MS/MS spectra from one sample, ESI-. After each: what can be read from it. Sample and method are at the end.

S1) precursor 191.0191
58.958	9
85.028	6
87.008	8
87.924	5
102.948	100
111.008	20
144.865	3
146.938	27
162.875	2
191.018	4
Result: Composition C6H7O7-; not identified further. Much of the strong signal is not assigned to this ion. The spectrum may be mixed. Observed at 14 s. Energy setting: 30.

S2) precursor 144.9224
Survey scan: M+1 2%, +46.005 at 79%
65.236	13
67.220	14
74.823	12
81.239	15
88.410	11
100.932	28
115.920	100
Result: Likely inorganic or metal-containing ion. Confidence 0.80. Observed at 47 s. Energy setting: 30.

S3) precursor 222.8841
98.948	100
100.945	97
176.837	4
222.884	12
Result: Likely inorganic or metal-containing ion. This scan alone may not settle the call. Confidence 0.78. Observed at 48 s. Energy setting: 30.

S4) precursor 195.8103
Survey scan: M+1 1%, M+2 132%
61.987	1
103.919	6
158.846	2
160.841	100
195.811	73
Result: Likely inorganic or metal-containing ion. This scan alone may not settle the call. Confidence 0.78. Observed at 10 s. Energy setting: 30.

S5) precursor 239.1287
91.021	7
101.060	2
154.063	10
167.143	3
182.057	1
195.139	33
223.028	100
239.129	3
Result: Likely formula C13H20O4 ([M-H]-, ion C13H19O4-). Much of the strong signal is not assigned to this ion. The spectrum may be mixed. Observed at 57 s. Energy setting: 30.

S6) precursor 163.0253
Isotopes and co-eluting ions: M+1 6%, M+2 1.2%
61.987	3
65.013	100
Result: Tentative composition C5H7O6-. Another ion of the same compound would help confirm this. Much of the strong signal is not assigned to this ion. Observed at 55 s. Energy setting: 30.

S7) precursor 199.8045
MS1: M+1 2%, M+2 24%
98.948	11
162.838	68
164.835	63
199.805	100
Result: Likely inorganic or metal-containing ion. This scan alone may not settle the call. Confidence 0.78. Observed at 47 s. Energy setting: 30.

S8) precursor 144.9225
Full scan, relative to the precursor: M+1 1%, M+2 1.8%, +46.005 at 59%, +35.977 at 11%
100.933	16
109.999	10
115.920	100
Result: Likely inorganic or metal-containing ion. This scan alone may not settle the call. Confidence 0.72. Observed at 43 s. Energy setting: 30.

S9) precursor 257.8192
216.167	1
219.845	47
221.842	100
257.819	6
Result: Likely inorganic or metal-containing ion. This scan alone may not settle the call. Confidence 0.78. Observed at 34 s. Energy setting: 30.

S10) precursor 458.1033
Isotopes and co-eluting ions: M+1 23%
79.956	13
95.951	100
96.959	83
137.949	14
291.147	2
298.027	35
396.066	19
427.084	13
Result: Candidate ion formulas, none certain: C21H20N3O7S- (91% of fragment height); C19H25NO8PS- (100% of fragment height). Observed at 56 s. Energy setting: 30.

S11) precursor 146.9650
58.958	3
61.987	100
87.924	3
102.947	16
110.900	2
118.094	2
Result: Likely inorganic or metal-containing ion. This scan alone may not settle the call. Confidence 0.70. Observed at 39 s. Energy setting: 30.

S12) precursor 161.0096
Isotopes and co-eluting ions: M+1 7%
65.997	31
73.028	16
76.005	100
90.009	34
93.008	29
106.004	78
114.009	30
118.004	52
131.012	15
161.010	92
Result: Mass differences fit HNCO to 118.004. By mass alone: 73.028 C3H5O2-. Observed at 45 s. Energy setting: 30.

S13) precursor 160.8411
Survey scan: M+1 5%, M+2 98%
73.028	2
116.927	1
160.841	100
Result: Likely inorganic or metal-containing ion. This scan alone may not settle the call. Confidence 0.78. Observed at 57 s. Energy setting: 30.

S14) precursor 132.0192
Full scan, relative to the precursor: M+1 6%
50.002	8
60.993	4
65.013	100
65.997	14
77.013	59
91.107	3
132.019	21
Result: Likely formula C6H3N3O ([M-H]-, ion C6H2N3O-). Confidence 0.83. Observed at 49 s. Energy setting: 30.
Candidates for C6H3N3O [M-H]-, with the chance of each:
  2-oxopropane-1,1,3-tricarbonitrile, N#CCC(=O)C(C#N)C#N 0.10
  2-(iminomethylidene)-3-oxopentanedinitrile, N#CCC(=O)C(=C=N)C#N 0.05
  imidazo[4,5-c]pyridin-4-one, O=C1N=CC=C2N=CN=C12 0.05
  something else 0.80
Peak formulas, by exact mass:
  m/z 50.002 C3N- (loss of C3H2N2O)
  m/z 65.013 C3HN2- (loss of C3HNO)
  m/z 65.997 C3NO- (loss of C3H2N2)
  m/z 77.013 C4HN2- (loss of C2HNO)
  m/z 132.019 C6H2N3O- (precursor)

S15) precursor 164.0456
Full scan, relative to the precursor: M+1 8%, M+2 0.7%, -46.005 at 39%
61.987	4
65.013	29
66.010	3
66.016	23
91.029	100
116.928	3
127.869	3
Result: Tentative composition C7H6N3O2-. Another ion of the same compound would help confirm this. Confidence 0.68. Observed at 57 s. Energy setting: 30.
Peak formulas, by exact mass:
  m/z 65.013 C3HN2- (loss of C4H5NO2)
  m/z 91.029 C5H3N2- (loss of C2H3NO2)

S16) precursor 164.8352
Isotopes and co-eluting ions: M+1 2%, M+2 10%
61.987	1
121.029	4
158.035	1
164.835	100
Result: Likely inorganic or metal-containing ion. This scan alone may not settle the call. Confidence 0.74. Observed at 10 s. Energy setting: 30.

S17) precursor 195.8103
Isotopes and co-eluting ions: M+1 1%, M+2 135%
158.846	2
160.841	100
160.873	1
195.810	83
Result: Likely inorganic or metal-containing ion. This scan alone may not settle the call. Confidence 0.77. Observed at 48 s. Energy setting: 30.

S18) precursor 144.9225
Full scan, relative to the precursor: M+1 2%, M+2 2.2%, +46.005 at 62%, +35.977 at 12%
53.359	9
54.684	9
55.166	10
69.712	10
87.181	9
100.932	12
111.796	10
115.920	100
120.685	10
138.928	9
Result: Likely inorganic or metal-containing ion. This scan alone may not settle the call. Confidence 0.75. Observed at 39 s. Energy setting: 30.

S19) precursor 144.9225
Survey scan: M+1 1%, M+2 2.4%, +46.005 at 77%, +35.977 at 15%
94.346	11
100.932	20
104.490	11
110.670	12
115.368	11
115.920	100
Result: Likely inorganic or metal-containing ion. Confidence 0.80. Observed at 36 s. Energy setting: 30.

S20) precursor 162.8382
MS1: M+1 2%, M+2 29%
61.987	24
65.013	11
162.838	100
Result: Likely inorganic or metal-containing ion. This scan alone may not settle the call. Confidence 0.78. Observed at 54 s. Energy setting: 30.

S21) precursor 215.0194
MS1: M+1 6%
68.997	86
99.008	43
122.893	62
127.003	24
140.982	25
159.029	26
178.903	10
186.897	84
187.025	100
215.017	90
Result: Tentative composition C8H7O7-. Observed at 51 s. Energy setting: 30.

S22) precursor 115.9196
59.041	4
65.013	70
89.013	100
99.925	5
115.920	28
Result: Likely inorganic or metal-containing ion. This scan alone may not settle the call. Confidence 0.73. Observed at 46 s. Energy setting: 30.

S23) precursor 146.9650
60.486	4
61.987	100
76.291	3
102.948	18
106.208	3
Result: Likely inorganic or metal-containing ion. This scan alone may not settle the call. Confidence 0.75. Observed at 35 s. Energy setting: 30.

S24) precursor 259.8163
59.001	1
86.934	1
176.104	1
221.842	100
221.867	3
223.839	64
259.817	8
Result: Likely inorganic or metal-containing ion. This scan alone may not settle the call. Confidence 0.78. Observed at 30 s. Energy setting: 30.

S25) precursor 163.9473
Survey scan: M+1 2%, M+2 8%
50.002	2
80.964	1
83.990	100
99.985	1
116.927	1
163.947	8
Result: Candidate ion formulas, none certain: C3H2NO3S2- (92% of fragment height). If right, neutral C3H3NO3S2, [M-H]-. Mass differences fit SO3 to 83.990. Observed at 49 s. Energy setting: 30.

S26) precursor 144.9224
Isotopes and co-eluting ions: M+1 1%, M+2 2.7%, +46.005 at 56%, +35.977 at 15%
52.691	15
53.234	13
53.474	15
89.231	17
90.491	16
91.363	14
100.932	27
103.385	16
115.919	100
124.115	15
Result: Likely inorganic or metal-containing ion. This scan alone may not settle the call. Confidence 0.77. Observed at 54 s. Energy setting: 30.

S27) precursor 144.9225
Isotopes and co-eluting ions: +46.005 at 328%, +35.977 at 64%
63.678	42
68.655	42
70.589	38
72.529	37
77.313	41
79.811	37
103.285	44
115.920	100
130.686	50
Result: Likely inorganic or metal-containing ion. This scan alone may not settle the call. Confidence 0.70. Observed at 20 s. Energy setting: 30.

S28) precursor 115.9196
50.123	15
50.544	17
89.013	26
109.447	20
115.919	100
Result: Likely inorganic or metal-containing ion. This scan alone may not settle the call. Confidence 0.77. Observed at 51 s. Energy setting: 30.

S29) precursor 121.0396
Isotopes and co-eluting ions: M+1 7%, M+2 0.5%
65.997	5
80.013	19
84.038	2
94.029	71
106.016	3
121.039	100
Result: Likely formula C6H6N2O ([M-H]-, ion C6H5N2O-). Confidence 0.87. Observed at 58 s. Energy setting: 30.
Peak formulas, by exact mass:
  m/z 65.997 C3NO- (loss of C3H5N)
  m/z 80.013 C4H2NO- (loss of C2H3N)
  m/z 94.029 C5H4NO- (loss of HCN)
  m/z 121.039 C6H5N2O- (precursor)

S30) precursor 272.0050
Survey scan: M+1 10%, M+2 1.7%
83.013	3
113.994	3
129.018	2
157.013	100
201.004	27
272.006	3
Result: Candidate ion formulas, none certain: C9H6NO9- (100% of fragment height); C10H10NO4S2- (100% of fragment height). If right, neutral C9H7NO9, [M-H]-. If C9H6NO9-: main product ions: 201.004 C7H5O7-, 157.013 C6H5O5-. Observed at 55 s. Energy setting: 30.

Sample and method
Organism or sample type: Arabidopsis thaliana
Instrument: Thermo Q Exactive HF hybrid Orbitrap
Preparation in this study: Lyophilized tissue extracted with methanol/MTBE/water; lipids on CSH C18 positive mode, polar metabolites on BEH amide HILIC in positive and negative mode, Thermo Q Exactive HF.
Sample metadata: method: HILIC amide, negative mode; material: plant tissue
Title: Arabidopsis Nit1 knockout metabolomics
